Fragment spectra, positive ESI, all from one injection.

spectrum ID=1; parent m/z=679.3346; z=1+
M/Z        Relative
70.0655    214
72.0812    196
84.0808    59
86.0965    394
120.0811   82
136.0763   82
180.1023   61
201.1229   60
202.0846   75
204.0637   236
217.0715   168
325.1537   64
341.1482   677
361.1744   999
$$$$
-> Small ions: 136.0763 C8H10NO+, 120.0811 C8H10N+, 86.0965 C5H12N+, 84.0808 C5H10N+, 72.0812 C4H10N+, 70.0655 C4H8N+. Formula: undetermined. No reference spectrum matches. Retention 210 s.

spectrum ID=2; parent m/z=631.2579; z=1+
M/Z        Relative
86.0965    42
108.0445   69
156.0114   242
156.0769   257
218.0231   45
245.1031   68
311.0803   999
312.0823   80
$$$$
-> Small ions: 156.0769 C6H10N3O2+, 108.0445 C6H6NO+. Formula: undetermined. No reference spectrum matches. Retention 217 s.

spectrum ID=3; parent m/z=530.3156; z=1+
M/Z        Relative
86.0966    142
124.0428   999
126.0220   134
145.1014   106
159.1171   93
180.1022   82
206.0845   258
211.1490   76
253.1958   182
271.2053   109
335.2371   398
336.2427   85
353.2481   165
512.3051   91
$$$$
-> Candidate ion formulas, none certain: C27H48NO7S+ 0.78. If right, neutral C27H47NO7S, [M+H]+. Under C27H48NO7S+: fragments: 512.3051 C27H46NO6S+, 353.2481 C24H33O2+, 335.2371 C24H31O+, 271.2053 C19H27O+, 253.1958 C19H25+, 211.1490 C16H19+, 206.0845 C8H16NO3S+, 180.1022 C10H14NO2+, 159.1171 C12H15+, 145.1014 C11H13+, 126.0220 C2H8NO3S+, 124.0428 C3H10NO2S+, 86.0966 C5H12N+. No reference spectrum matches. Retention 218 s.

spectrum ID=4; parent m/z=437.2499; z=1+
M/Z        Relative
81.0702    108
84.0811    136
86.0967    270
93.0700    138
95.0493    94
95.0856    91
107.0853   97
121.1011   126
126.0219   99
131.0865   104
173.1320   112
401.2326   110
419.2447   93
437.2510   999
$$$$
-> Small ions: 173.1320 C13H17+, 121.1011 C9H13+, 107.0853 C8H11+, 95.0856 C7H11+, 95.0493 C6H7O+, 93.0700 C7H9+, 86.0967 C5H12N+, 84.0811 C5H10N+, 81.0702 C6H9+. Formula: undetermined. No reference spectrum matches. Retention 222 s.

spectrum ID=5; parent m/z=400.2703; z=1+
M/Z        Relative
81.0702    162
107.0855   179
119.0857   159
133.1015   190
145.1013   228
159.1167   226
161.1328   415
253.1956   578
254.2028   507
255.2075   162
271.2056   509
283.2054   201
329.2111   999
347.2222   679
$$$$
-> [M+NH4]+ of C21H34O6; a weak lead is CC12CCC(O)CC1CCC1C2C(O)CC2(C)C1CCC2(O)C(O)C(=O)O or something close to it. Retention 225 s.
Ranked candidates for C21H34O6 [M+NH4]+: CC12CCC(O)CC1CCC1C2C(O)CC2(C)C1CCC2(O)C(O)C(=O)O 0.24 | other 0.76
Annotated peaks: 347.2222 C21H31O4+ loss of 2 H2O + NH3 | 329.2111 C21H29O3+ loss of H9NO3 | 283.2054 C20H27O+ | 271.2056 C19H27O+ | 254.2028 C19H26+• | 253.1956 C19H25+ | 161.1328 C12H17+ | 159.1167 C12H15+ | 145.1013 C11H13+ | 133.1015 C10H13+ | 119.0857 C9H11+ | 107.0855 C8H11+ | 81.0702 C6H9+

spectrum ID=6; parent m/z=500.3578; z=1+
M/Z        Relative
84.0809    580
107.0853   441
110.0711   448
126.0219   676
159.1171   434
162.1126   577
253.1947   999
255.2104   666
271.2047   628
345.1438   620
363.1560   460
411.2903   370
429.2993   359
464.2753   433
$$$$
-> Tentative composition C27H50NO7+. Retention 249 s.
Annotated peaks: 429.2993 C27H41O4+ loss of H9NO3 | 411.2903 C27H39O3+ loss of H11NO4 | 271.2047 C19H27O+ | 255.2104 C19H27+ | 253.1947 C19H25+ | 162.1126 C7H16NO3+ | 159.1171 C12H15+ | 107.0853 C8H11+ | 84.0809 C5H10N+

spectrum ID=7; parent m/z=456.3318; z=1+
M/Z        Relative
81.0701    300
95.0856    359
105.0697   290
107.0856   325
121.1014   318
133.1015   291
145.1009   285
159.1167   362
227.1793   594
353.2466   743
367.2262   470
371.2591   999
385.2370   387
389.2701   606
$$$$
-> Tentative composition C25H46NO6+. Retention 250 s.
Ranked candidates for C25H42O6 [M+NH4]+: COC1(O)CCC2(C)C(CC(O)C3C2CC(O)C2(C)C(C(C)CCC(=O)O)CCC32)C1 0.14 | COC1CC(O)CC2CC(O)C3C(CC(O)C4(C)C(C(C)CCC(=O)O)CCC34)C21C 0.09 | other 0.77
Annotated peaks: 389.2701 C24H37O4+ loss of CH9NO2 | 371.2591 C24H35O3+ loss of CH11NO3 | 353.2466 C24H33O2+ | 227.1793 C17H23+ | 159.1167 C12H15+ | 145.1009 C11H13+ | 133.1015 C10H13+ | 121.1014 C9H13+ | 107.0856 C8H11+ | 105.0697 C8H9+ | 95.0856 C7H11+ | 81.0701 C6H9+

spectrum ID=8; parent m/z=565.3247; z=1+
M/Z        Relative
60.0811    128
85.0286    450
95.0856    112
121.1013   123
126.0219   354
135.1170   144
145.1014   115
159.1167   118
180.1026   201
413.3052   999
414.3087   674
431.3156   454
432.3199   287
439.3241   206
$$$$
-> Small ions: 159.1167 C12H15+, 145.1014 C11H13+, 135.1170 C10H15+, 121.1013 C9H13+, 95.0856 C7H11+, 85.0286 C4H5O2+, 60.0811 C3H10N+. Candidate ion formulas, none certain: C26H50N2O9P+ 0.12. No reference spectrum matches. Retention 275 s.

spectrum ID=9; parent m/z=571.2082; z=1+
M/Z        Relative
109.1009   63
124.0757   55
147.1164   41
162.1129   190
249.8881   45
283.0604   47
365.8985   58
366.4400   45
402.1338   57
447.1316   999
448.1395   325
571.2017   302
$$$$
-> Small ions: 162.1129 C7H16NO3+, 124.0757 C7H10NO+, 109.1009 C8H13+. Candidate ion formulas, none certain: C32H31N2O8+ 0.11. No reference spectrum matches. Retention 287 s.

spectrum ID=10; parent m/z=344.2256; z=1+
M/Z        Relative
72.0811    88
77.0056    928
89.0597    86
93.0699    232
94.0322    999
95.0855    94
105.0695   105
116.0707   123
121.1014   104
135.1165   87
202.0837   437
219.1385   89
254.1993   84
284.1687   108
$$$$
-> Tentative composition C18H34NO3S+. Retention 290 s.
Annotated peaks: 284.1687 C15H26NO2S+ loss of C3H8O | 135.1165 C10H15+ | 121.1014 C9H13+ | 116.0707 C5H10NO2+ | 105.0695 C8H9+ | 95.0855 C7H11+ | 94.0322 C2H8NOS+ | 93.0699 C7H9+ | 77.0056 C2H5OS+ | 72.0811 C4H10N+

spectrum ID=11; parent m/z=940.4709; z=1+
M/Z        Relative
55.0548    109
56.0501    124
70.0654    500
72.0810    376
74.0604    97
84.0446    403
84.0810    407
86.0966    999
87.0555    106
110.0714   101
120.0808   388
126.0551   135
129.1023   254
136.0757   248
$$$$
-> Small ions: 136.0757 C8H10NO+, 129.1023 C6H13N2O+, 126.0551 C6H8NO2+, 120.0808 C8H10N+, 110.0714 C5H8N3+, 87.0555 C3H7N2O+, 86.0966 C5H12N+, 84.0810 C5H10N+, 84.0446 C4H6NO+, 74.0604 C3H8NO+, 72.0810 C4H10N+, 70.0654 C4H8N+, 56.0501 C3H6N+, 55.0548 C4H7+. Formula: undetermined. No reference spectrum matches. Retention 295 s.

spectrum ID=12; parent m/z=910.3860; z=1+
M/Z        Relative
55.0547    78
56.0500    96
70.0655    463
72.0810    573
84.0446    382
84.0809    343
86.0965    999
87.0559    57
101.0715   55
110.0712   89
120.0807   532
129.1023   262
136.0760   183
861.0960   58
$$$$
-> Small ions: 136.0760 C8H10NO+, 129.1023 C6H13N2O+, 120.0807 C8H10N+, 110.0712 C5H8N3+, 101.0715 C4H9N2O+, 87.0559 C3H7N2O+, 86.0965 C5H12N+, 84.0809 C5H10N+, 84.0446 C4H6NO+, 72.0810 C4H10N+, 70.0655 C4H8N+, 56.0500 C3H6N+, 55.0547 C4H7+. Formula: undetermined. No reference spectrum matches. Retention 306 s.

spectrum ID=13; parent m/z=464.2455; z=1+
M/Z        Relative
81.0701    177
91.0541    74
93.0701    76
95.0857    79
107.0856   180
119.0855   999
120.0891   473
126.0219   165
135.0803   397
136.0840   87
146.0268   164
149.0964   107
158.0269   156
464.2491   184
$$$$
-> Tentative composition C23H39NNaO5S+. Another ion of the same compound would help confirm this. Retention 335 s.
Annotated peaks: 464.2491 C23H39NNaO5S+ (precursor) | 158.0269 C6H8NO2S+ | 149.0964 C10H13O+ | 146.0268 C5H8NO2S+ | 135.0803 C9H11O+ | 126.0219 C2H8NO3S+ | 119.0855 C9H11+ | 107.0856 C8H11+ | 95.0857 C7H11+ | 93.0701 C7H9+ | 91.0541 C7H7+ | 81.0701 C6H9+

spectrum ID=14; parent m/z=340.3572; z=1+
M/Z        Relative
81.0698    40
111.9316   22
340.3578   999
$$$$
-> Tentative composition C22H46NO+. Another ion of the same compound would help confirm this. Retention 350 s.
Annotated peaks: 340.3578 C22H46NO+ (precursor) | 81.0698 C6H9+

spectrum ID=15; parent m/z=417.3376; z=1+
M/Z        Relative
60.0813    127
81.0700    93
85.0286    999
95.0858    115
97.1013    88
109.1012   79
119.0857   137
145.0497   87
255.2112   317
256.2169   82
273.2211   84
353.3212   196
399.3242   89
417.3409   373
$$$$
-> Tentative composition C27H45O3+. Retention 355 s.
Annotated peaks: 417.3409 C27H45O3+ (precursor) | 399.3242 C27H43O2+ loss of H2O | 353.3212 C26H41+ loss of CH2O2 + H2O | 273.2211 C19H29O+ | 255.2112 C19H27+ | 119.0857 C9H11+ | 109.1012 C8H13+ | 97.1013 C7H13+ | 95.0858 C7H11+ | 85.0286 C4H5O2+ | 81.0700 C6H9+

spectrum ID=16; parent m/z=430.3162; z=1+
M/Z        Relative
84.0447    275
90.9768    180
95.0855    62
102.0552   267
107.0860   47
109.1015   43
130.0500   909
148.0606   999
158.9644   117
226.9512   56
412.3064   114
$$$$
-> [M+H]+ of C23H43NO6; a weak lead is 2-(12-hydroxyoctadecanoylamino)pentanedioic acid, CCCCCCC(O)CCCCCCCCCCC(=O)NC(CCC(=O)O)C(=O)O or something close to it. Retention 360 s.
Ranked candidates for C23H43NO6 [M+H]+: 2-(12-hydroxyoctadecanoylamino)pentanedioic acid, CCCCCCC(O)CCCCCCCCCCC(=O)NC(CCC(=O)O)C(=O)O 0.33 | 3-hydroxyoctadecanoyl glutamic acid, CCCCCCCCCCCCCCCC(O)CC(=O)NC(CCC(=O)O)C(=O)O (in silico) 0.06 | other 0.61
Annotated peaks: 412.3064 C23H42NO5+ loss of H2O | 148.0606 C5H10NO4+ | 130.0500 C5H8NO3+ | 109.1015 C8H13+ | 107.0860 C8H11+ | 102.0552 C4H8NO2+ | 95.0855 C7H11+ | 84.0447 C4H6NO+

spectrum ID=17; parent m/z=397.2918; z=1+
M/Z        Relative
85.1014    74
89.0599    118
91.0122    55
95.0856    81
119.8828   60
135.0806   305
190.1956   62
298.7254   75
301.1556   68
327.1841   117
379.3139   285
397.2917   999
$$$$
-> Small ions: 135.0806 C9H11O+, 95.0856 C7H11+, 89.0599 C4H9O2+, 85.1014 C6H13+. Formula: undetermined. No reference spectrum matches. Retention 386 s.

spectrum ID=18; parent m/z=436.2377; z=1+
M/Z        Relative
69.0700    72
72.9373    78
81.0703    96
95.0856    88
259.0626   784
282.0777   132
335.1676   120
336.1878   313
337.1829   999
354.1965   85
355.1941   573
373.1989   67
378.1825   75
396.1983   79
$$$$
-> Small ions: 95.0856 C7H11+, 81.0703 C6H9+, 69.0700 C5H9+. Formula: undetermined. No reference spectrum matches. Retention 420 s.

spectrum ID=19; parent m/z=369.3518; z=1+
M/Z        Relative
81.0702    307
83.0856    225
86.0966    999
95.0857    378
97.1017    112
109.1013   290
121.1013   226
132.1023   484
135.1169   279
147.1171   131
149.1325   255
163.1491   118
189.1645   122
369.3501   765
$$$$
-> Small ions: 149.1325 C11H17+, 147.1171 C11H15+, 135.1169 C10H15+, 132.1023 C6H14NO2+, 121.1013 C9H13+, 109.1013 C8H13+, 97.1017 C7H13+, 95.0857 C7H11+, 86.0966 C5H12N+, 83.0856 C6H11+, 81.0702 C6H9+. Formula: undetermined. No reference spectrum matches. Retention 489 s.
